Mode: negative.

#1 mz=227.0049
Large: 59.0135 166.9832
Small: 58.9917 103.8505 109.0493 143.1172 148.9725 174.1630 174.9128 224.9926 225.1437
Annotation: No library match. Formula: undetermined. The spectrum may be mixed. Retention 9.7 min. CE 35.

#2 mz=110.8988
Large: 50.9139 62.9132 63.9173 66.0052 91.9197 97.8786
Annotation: Likely inorganic or metal-containing ion. Confidence 0.65. The spectrum may be mixed. Retention 9.8 min. CE 35.

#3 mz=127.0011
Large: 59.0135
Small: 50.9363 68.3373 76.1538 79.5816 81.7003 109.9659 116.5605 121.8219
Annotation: Likely formula C3H6O4 ([M+Na-2H]-, ion C3H4NaO4-). Another ion of the same compound would help confirm this. Confidence 0.78. Retention 9.8 min. CE 35.
Annotated peaks: 59.0135: C2H3O2- (CHNaO2 lost)

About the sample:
Organism or sample type: Vibrio cholerae
Acquired on: Thermo Fusion Orbitrap
Study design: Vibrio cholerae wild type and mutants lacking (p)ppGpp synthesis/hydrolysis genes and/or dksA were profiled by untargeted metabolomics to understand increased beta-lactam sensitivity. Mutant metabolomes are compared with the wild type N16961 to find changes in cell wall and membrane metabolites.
Strain: N16961 background
Material: bacterial cells
Method: hilic neg
Sample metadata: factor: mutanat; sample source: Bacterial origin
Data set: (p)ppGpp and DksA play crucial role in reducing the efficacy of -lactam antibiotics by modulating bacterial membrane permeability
